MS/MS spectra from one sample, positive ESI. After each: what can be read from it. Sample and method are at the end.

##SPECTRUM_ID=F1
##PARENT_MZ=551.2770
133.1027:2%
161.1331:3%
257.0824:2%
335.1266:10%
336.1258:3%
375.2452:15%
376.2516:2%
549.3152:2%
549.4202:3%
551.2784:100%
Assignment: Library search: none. Formula: undetermined. Neutral losses: C6H8O6 to 375.2452. Small ions: 161.1331 C12H17+. Retention time: 11.0 min.

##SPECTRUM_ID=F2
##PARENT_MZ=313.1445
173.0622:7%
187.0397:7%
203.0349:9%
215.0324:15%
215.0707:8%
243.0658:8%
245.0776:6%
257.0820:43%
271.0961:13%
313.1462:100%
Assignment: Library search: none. Formula: undetermined. Neutral losses: C4H8 to 257.0820. Retention time: 11.2 min.

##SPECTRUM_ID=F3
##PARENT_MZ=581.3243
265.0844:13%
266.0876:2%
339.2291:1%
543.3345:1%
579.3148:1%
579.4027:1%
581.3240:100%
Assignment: Main product ions: 339.2291 C21H32NaO2+, 265.0844 C15H14NaO3+. Ion formula probably C36H46NaO5+. Estimated probability 0.68. Retention time: 11.2 min.

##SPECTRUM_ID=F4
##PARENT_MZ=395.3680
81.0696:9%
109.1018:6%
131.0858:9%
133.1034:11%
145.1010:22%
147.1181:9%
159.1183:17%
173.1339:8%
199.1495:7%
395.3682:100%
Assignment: Composition C29H47+; not identified further. A better scan would help confirm this. Retention time: 11.2 min.

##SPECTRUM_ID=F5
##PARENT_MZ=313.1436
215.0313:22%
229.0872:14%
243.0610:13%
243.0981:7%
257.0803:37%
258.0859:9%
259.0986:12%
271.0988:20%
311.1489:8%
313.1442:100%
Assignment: C19H21O4+; most likely C19H20O4 as [M+H]+. No structure assigned. Retention time: 11.2 min.

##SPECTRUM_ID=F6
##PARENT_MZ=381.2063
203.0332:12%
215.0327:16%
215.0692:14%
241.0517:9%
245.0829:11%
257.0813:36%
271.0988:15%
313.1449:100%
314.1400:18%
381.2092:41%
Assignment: Peaks explained: 257.0813 C15H13O4+, 203.0332 C11H7O4+. Ion formula probably C24H29O4+. Retention time: 11.2 min.

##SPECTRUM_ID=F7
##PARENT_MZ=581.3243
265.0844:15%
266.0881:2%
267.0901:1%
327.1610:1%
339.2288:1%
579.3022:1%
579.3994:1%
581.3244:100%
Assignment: Fragments: 339.2288 C21H32NaO2+, 265.0844 C15H14NaO3+. Ion formula probably C36H46NaO5+. Estimated probability 0.68. Retention time: 11.2 min.

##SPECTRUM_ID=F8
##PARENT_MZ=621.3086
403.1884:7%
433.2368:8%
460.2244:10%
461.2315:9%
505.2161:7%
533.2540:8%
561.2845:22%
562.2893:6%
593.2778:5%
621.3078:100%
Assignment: Main product ions: 533.2540 C33H33N4O3+, 460.2244 C27H30N3O4+, 433.2368 C28H33O4+. Ion formula probably C37H41N4O5+. Class: Tetrapyrroles and derivatives. Estimated probability 0.53. Retention time: 11.2 min.
Ranked candidates for C37H40N4O5 [M+H]+: C=Cc1c(C)c2cc3nc(c4c5[nH]c(cc6nc(cc1[nH]2)C(C)=C6CC)c(C)c5C(=C)C4(O)C(=O)OC)C(CCC(=O)OCC)C3, p=29%; something else, p=71%

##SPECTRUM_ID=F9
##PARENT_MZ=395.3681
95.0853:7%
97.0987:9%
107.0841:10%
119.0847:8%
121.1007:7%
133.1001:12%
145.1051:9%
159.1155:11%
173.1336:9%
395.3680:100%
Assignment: Assigned ions: 173.1336 C13H17+, 119.0847 C9H11+. Ion formula probably C29H47+. Retention time: 11.2 min.

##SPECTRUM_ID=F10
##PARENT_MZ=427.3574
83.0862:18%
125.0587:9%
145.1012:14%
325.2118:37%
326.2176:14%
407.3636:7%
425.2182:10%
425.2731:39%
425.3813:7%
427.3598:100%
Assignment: Main product ions: 145.1012 C11H13+, 83.0862 C6H11+. Ion formula probably C29H47O2+. Retention time: 11.3 min.

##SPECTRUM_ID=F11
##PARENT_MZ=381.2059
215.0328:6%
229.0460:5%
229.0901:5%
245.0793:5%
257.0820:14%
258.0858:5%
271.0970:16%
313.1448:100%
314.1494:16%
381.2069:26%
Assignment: Ion formula probably C24H29O4+. A better scan would help confirm this. Estimated probability 0.81. Retention time: 11.3 min.

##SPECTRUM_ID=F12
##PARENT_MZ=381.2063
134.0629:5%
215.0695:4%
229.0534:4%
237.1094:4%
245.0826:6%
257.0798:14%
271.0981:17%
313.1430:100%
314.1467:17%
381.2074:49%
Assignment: Ion formula probably C24H29O4+. A better scan would help confirm this. Estimated probability 0.81. Retention time: 11.3 min.

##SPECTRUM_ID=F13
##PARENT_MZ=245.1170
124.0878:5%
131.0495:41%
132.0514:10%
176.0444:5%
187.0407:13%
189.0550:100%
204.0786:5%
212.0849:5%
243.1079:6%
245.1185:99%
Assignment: Fragments: 189.0550 C11H9O3+, 131.0495 C9H7O+. Tentatively Osthole, COc1ccc2ccc(=O)oc2c1CC=C(C)C (C15H16O3, [M+H]+). Class: Coumarins and derivatives. Estimated probability 0.61. Retention time: 11.3 min.
Ranked candidates for C15H16O3 [M+H]+: Osthole, COc1ccc2ccc(=O)oc2c1CC=C(C)C, p=61%; 7-methoxy-8-pent-2-enylchromen-2-one, CCC=CCc1c(OC)ccc2ccc(=O)oc12, p=5%; something else, p=34%

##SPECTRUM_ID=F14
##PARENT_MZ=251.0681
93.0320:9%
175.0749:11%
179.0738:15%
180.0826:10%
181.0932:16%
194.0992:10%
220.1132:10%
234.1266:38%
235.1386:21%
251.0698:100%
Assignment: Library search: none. Formula: undetermined. Retention time: 11.4 min.

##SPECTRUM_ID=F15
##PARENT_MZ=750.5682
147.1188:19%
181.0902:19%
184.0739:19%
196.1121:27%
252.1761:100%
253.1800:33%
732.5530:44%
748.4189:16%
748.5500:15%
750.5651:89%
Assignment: Ion formula probably C47H76NO6+. Retention time: 11.4 min.

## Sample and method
Organism or sample type: Citrus sinensis
Mass spectrometer: maXis 4G
Study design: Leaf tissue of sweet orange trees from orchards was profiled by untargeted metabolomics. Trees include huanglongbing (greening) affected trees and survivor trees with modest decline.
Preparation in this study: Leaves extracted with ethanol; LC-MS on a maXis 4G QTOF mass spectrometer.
Material: leaf
Extract: ethanol
Method: maXis 4G LC-MS
Project: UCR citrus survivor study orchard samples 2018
